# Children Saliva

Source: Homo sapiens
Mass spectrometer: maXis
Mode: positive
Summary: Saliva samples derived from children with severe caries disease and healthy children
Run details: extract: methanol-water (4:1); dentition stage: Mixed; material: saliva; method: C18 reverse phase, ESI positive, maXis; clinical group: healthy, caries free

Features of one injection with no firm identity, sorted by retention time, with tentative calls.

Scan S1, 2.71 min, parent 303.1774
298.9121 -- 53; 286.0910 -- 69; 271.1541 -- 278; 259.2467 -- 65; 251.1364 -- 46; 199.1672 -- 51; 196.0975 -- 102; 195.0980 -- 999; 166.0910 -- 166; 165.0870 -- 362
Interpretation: Best ion formula, uncertain: C11H23N6O4+. A better scan would help confirm this.

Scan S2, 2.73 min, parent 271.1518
271.1524 -- 119 C10H19N6O3+ (precursor); 241.1366 -- 138; 196.1194 -- 71 C8H14N5O+ loss of C2H5NO2; 195.0989 -- 999 C7H11N6O+ loss of C3H8O2; 193.9933 -- 88; 166.0949 -- 91; 165.0881 -- 800 C6H9N6+; 141.0271 -- 82; 97.0649 -- 84 C6H9O+; 96.0573 -- 100
Interpretation: Best ion formula, uncertain: C10H19N6O3+. This ion alone may not settle the call. (p = 0.81)

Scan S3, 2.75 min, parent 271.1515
271.1538 -- 182 C10H19N6O3+ (precursor); 252.1647 -- 60; 248.1779 -- 62; 237.2194 -- 50; 196.0946 -- 58; 195.0986 -- 999 C7H11N6O+ loss of C3H8O2; 191.0940 -- 97; 173.9092 -- 54; 165.0867 -- 587; 85.0285 -- 77 C4H5O2+
Interpretation: Best ion formula, uncertain: C10H19N6O3+. This ion alone may not settle the call. (p = 0.74)

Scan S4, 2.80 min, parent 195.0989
195.0989 -- 999 C9H16NaO3+ (precursor); 166.0878 -- 120; 165.8693 -- 30; 165.0879 -- 937 C8H14NaO2+ loss of CH2O; 138.0382 -- 117
Interpretation: Ion C9H16NaO3+, likely [M+Na]+ of C9H16O3; structure open. (p = 0.72)

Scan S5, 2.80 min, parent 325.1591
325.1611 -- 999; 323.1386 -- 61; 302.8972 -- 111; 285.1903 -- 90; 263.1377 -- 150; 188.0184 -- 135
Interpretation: Best ion formula, uncertain: C11H22N6NaO4+. This ion alone may not settle the call.

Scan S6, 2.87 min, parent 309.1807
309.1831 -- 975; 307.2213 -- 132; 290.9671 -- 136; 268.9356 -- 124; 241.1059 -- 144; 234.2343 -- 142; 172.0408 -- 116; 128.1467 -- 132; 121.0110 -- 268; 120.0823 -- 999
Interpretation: Best ion formula, uncertain: C16H25N2O4+. Much of the strong signal is not assigned to this ion.

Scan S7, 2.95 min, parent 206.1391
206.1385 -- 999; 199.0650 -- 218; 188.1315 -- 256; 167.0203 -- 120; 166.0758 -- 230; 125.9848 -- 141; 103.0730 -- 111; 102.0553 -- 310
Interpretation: [M+H]+ of C9H19NO4; best candidate, uncertain: Dexpanthenol, CC(C)(CO)C(O)C(=O)NCCCO.

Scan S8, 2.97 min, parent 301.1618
299.1602 -- 229; 282.0902 -- 42; 255.1653 -- 196; 225.1098 -- 428 C8H13N6O2+ loss of C3H8O2; 196.1040 -- 202; 195.1048 -- 193; 191.0010 -- 163; 165.0841 -- 366; 163.1560 -- 222; 163.0743 -- 999
Interpretation: Ion C11H21N6O4+, likely [M+H]+ of C11H20N6O4; structure open. A better scan would help confirm this. (p = 0.74).
Chance of each structure for C11H20N6O4 [M+H]+: COCNc1nc(NC(C)=O)nc(N(COC)COC)n1: 7% | COCNc1nc(N(C)COC)nc(N(C=O)COC)n1: 5% | something else: 88%

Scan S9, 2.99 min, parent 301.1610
241.1360 -- 256; 239.1271 -- 258; 225.1091 -- 856 C8H13N6O2+ loss of C3H8O2; 202.9975 -- 143; 195.0984 -- 428 C7H11N6O+; 179.1034 -- 135; 177.0821 -- 131; 164.0867 -- 240; 163.0755 -- 999; 82.9474 -- 174
Interpretation: Ion C11H21N6O4+, likely [M+H]+ of C11H20N6O4; structure open. A better scan would help confirm this. (p = 0.73).
Chance of each structure for C11H20N6O4 [M+H]+: COCNc1nc(NC(C)=O)nc(N(COC)COC)n1: 7% | COCNc1nc(N(C)COC)nc(N(C=O)COC)n1: 5% | something else: 88%

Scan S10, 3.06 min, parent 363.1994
331.1806 -- 474; 315.1813 -- 240; 301.1558 -- 343; 283.1536 -- 268; 269.1346 -- 632 C10H17N6O3+ loss of C3H10O3; 255.1218 -- 749 C11H17N3O4+•; 239.1257 -- 738 C11H17N3O3+•; 207.1011 -- 999; 177.0891 -- 389 C7H9N6+; 163.0731 -- 602 C6H7N6+
Interpretation: Ion C13H27N6O6+, likely [M+H]+ of C13H26N6O6; structure open. Class: Organonitrogen compounds. (p = 0.87).
Chance of each structure for C13H26N6O6 [M+H]+: COCN(CO)c1nc(N(CO)COC)nc(N(COC)COC)n1: 46% | COCN(COC)c1nc(N(CO)CO)nc(N(COC)COC)n1: 23% | something else: 31%

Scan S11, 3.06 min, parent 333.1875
301.1611 -- 491 C11H21N6O4+ loss of CH4O; 271.1561 -- 121; 260.1202 -- 118; 228.1197 -- 99; 226.1122 -- 140; 225.1092 -- 999 C10H15N3O3+•; 207.0971 -- 128 C7H15N2O5+; 205.0381 -- 123; 165.0902 -- 128; 163.0663 -- 129
Interpretation: [M+H]+ of C12H24N6O5; a weak lead is COCNc1nc(N(CO)COC)nc(N(COC)COC)n1 or something close to it. A better scan would help confirm this. (p = 0.51).
Chance of each structure for C12H24N6O5 [M+H]+: COCN(COC)c1nc(NCO)nc(N(COC)COC)n1: 23% | COCNc1nc(N(CO)COC)nc(N(COC)COC)n1: 20% | COCN(C)c1nc(N(CO)COC)nc(N(CO)COC)n1: 8% | something else: 49%

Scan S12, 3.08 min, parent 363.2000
331.1695 -- 773; 269.1452 -- 999 C8H21N4O6+ loss of C5H6N2; 267.0932 -- 430; 250.1498 -- 487 C8H20N5O4+; 239.1234 -- 582 C8H19N2O6+; 209.0308 -- 634; 207.0963 -- 560; 192.0619 -- 387 C5H10N3O5+; 177.0892 -- 613 C7H9N6+; 163.0693 -- 743
Interpretation: Ion C13H27N6O6+, likely [M+H]+ of C13H26N6O6; structure open. Class: Organonitrogen compounds. A better scan would help confirm this. (p = 0.90).
Chance of each structure for C13H26N6O6 [M+H]+: COCN(CO)c1nc(N(CO)COC)nc(N(COC)COC)n1: 42% | COCN(COC)c1nc(N(CO)CO)nc(N(COC)COC)n1: 8% | COCN(CO)c1nc(N(COC)COC)nc(N(CO)C(C)O)n1: 3% | something else: 47%

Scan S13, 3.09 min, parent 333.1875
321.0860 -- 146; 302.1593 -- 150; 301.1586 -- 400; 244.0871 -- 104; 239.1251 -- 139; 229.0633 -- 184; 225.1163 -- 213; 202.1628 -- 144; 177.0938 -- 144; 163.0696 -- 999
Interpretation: Best ion formula, uncertain: C12H25N6O5+. A better scan would help confirm this.

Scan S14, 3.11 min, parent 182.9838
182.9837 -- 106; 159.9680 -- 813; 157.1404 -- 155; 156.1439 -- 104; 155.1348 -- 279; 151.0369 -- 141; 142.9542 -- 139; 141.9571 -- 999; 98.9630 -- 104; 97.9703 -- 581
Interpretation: Reads as inorganic or metal-containing ion. A better scan would help confirm this. (p = 0.55)

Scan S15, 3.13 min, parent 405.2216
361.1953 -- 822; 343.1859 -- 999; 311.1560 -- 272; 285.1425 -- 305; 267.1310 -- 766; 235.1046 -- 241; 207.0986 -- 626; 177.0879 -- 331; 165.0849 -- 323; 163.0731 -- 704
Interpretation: Not annotated.

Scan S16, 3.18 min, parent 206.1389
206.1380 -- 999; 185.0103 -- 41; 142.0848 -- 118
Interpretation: The ion is C9H20NO4+. A better scan would help confirm this.

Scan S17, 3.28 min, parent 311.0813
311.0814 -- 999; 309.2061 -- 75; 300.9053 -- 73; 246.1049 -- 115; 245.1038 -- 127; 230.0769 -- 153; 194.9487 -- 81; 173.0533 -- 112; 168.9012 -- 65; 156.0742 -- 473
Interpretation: Best ion formula, uncertain: C12H15N4O4S+.

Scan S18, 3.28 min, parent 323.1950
323.1981 -- 999 C17H27N2O4+ (precursor); 281.2416 -- 92; 281.2084 -- 120; 277.8508 -- 87; 264.1360 -- 53 C15H20O4+•; 239.0262 -- 154; 202.1283 -- 117; 148.0260 -- 130 C7H4N2O2+•; 144.1019 -- 147 C7H14NO2+; 120.0777 -- 348
Interpretation: Ion C17H27N2O4+, likely [M+H]+ of C17H26N2O4; structure open. A better scan would help confirm this. (p = 0.73).
Chance of each structure for C17H26N2O4 [M+H]+: COC(=O)C(CC(C)C)NC(=O)C(O)C(N)Cc1ccccc1: 28% | CC(C)CC(NC(=O)C(O)C(N)Cc1ccccc1)C(=O)CO: 7% | something else: 65%

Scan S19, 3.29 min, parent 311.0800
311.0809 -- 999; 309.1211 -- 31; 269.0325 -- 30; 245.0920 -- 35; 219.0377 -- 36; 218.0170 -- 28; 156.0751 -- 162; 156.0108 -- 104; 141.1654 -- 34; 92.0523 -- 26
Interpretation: The ion is C12H15N4O4S+.

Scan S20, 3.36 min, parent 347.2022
315.1748 -- 319; 285.1691 -- 132; 283.1482 -- 179; 240.1277 -- 242; 239.1248 -- 999 C11H17N3O3+•; 209.1125 -- 99 C7H17N2O5+; 207.0989 -- 109 C10H13N3O2+•; 177.0846 -- 127; 164.0740 -- 277; 163.0729 -- 973 C6H7N6+
Interpretation: [M+H]+ of C13H26N6O5; best candidate, uncertain: COCNc1nc(N(COC)COC)nc(N(COC)COC)n1. Class: Triazines. (p = 0.67).
Chance of each structure for C13H26N6O5 [M+H]+: COCNc1nc(N(COC)COC)nc(N(COC)COC)n1: 67% | something else: 33%

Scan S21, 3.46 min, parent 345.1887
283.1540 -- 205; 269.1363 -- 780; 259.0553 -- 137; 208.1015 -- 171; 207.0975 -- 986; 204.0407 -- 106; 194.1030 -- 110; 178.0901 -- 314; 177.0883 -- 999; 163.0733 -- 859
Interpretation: No annotation.

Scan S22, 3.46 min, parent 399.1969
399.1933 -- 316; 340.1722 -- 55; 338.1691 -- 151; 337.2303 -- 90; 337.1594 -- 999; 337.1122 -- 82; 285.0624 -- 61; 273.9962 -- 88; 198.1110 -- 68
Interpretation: Likely COCN(CO)c1nc(N(COC)COC)nc(N(COC)COC)n1 (C14H28N6O6, [M+Na]+). Class: Organonitrogen compounds. This ion alone may not settle the call. (p = 0.73)

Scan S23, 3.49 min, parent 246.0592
246.0603 -- 999 C10H13FNO3S+ (precursor); 244.0642 -- 609; 227.0525 -- 70; 226.0537 -- 238 C10H12NO3S+ loss of HF; 187.0232 -- 86 C8H8FO2S+ from *CCc1ccc(S(=O)(=O)F)cc1; 167.0166 -- 616; 166.0331 -- 78; 120.0823 -- 82; 104.0597 -- 70; 103.0537 -- 114 C8H7+
Interpretation: Likely 4-(2-acetamidoethyl)benzenesulfonyl fluoride, CC(=O)NCCc1ccc(S(=O)(=O)F)cc1 (C10H12FNO3S, [M+H]+). (p = 0.71).
Chance of each structure for C10H12FNO3S [M+H]+: 4-(2-acetamidoethyl)benzenesulfonyl fluoride, CC(=O)NCCc1ccc(S(=O)(=O)F)cc1: 71% | something else: 29%

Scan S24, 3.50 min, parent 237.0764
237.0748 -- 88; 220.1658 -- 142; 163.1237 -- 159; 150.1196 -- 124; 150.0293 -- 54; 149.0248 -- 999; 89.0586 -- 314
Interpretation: The ion is C12H13O5+. A better scan would help confirm this. Much of the strong signal is not assigned to this ion.

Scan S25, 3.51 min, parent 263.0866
248.0623 -- 41; 247.0628 -- 110; 246.0594 -- 999 C10H13FNO3S+ loss of NH3; 244.0632 -- 163; 226.0520 -- 149; 187.0234 -- 70 C8H8FO2S+ from *CCc1ccc(S(=O)(=O)F)cc1; 185.0272 -- 74 C8H9O3S+ loss of C2H7FN2; 184.0437 -- 128; 168.0209 -- 43; 167.0158 -- 241 C8H7O2S+ loss of C2H9FN2O
Interpretation: Likely 4-(2-acetamidoethyl)benzenesulfonyl fluoride, CC(=O)NCCc1ccc(S(=O)(=O)F)cc1 (C10H12FNO3S, [M+NH4]+). (p = 0.74).
Chance of each structure for C10H12FNO3S [M+NH4]+: 4-(2-acetamidoethyl)benzenesulfonyl fluoride, CC(=O)NCCc1ccc(S(=O)(=O)F)cc1: 74% | something else: 26%

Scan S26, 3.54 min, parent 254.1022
252.1193 -- 179; 239.1404 -- 154; 237.0772 -- 786 C12H13O5+ loss of NH3; 219.2399 -- 125; 167.0253 -- 131; 150.0282 -- 238; 149.0224 -- 999 C8H5O3+; 130.0889 -- 177; 89.0592 -- 609 C4H9O2+; 85.0994 -- 134
Interpretation: Best ion formula, uncertain: C12H16NO5+. A better scan would help confirm this. (p = 0.79)

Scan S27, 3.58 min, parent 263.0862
248.0570 -- 209; 247.0589 -- 179; 246.0599 -- 999 C10H13FNO3S+ loss of NH3; 244.0688 -- 318 C10H13FN2O2S+•; 228.0431 -- 77; 226.0504 -- 291; 169.0124 -- 140 C8H6FOS+ loss of C2H10N2O2; 167.0163 -- 379; 120.9872 -- 83 C2H2FN2OS+; 104.0803 -- 88
Interpretation: Likely 4-(2-acetamidoethyl)benzenesulfonyl fluoride, CC(=O)NCCc1ccc(S(=O)(=O)F)cc1 (C10H12FNO3S, [M+NH4]+). Class: Benzene and substituted derivatives. (p = 0.71).
Chance of each structure for C10H12FNO3S [M+NH4]+: 4-(2-acetamidoethyl)benzenesulfonyl fluoride, CC(=O)NCCc1ccc(S(=O)(=O)F)cc1: 71% | something else: 29%

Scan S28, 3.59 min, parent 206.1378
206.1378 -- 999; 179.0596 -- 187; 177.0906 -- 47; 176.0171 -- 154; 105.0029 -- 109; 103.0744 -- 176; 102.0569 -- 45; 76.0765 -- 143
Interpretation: Best ion formula, uncertain: C9H20NO4+. A better scan would help confirm this.

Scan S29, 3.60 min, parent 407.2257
363.1950 -- 128; 345.1899 -- 849; 313.1588 -- 269; 284.1519 -- 187; 283.1509 -- 965 C10H23N2O7+; 269.1347 -- 620 C9H21N2O7+; 239.1225 -- 299 C8H19N2O6+; 207.0997 -- 999 C8H11N6O+; 177.0870 -- 639; 163.0745 -- 414 C10H11O2+
Interpretation: Ion C15H31N6O7+, likely [M+H]+ of C15H30N6O7; structure open. (p = 0.72).
Chance of each structure for C15H30N6O7 [M+H]+: COCOCN(COC)c1nc(N(CO)COC)nc(N(COC)COC)n1: 49% | something else: 51%

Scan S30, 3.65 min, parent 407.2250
369.0115 -- 135; 345.1967 -- 206; 283.1468 -- 168; 239.1214 -- 122; 207.0988 -- 859; 177.0881 -- 999; 164.0765 -- 120; 163.0753 -- 330 C10H11O2+; 150.9280 -- 119; 121.1062 -- 131
Interpretation: Best ion formula, uncertain: C15H31N6O7+. (p = 0.75).
Chance of each structure for C15H30N6O7 [M+H]+: COCOCN(COC)c1nc(N(CO)COC)nc(N(COC)COC)n1: 49% | something else: 51%

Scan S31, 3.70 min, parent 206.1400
206.1380 -- 999 C9H20NO4+ (precursor); 188.1288 -- 463 C9H18NO3+ loss of H2O; 126.9573 -- 70; 125.9877 -- 241
Interpretation: Best ion formula, uncertain: C9H20NO4+. A better scan would help confirm this. (p = 0.74).
Chance of each structure for C9H19NO4 [M+H]+: Dexpanthenol, CC(C)(CO)C(O)C(=O)NCCCO: 35% | something else: 65%

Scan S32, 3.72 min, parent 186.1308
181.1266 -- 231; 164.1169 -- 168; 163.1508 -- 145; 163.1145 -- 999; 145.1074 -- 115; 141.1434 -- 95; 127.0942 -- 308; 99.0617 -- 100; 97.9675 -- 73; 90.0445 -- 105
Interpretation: Not annotated.

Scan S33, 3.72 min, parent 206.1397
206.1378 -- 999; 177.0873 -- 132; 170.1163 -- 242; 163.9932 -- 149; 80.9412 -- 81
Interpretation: The ion is C9H20NO4+. A better scan would help confirm this.

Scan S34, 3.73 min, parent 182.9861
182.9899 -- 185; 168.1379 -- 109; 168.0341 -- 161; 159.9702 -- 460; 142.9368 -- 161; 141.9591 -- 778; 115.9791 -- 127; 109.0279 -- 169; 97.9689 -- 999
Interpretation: Likely iron adduct ion: FeC5H7N2O2+. (p = 0.70)
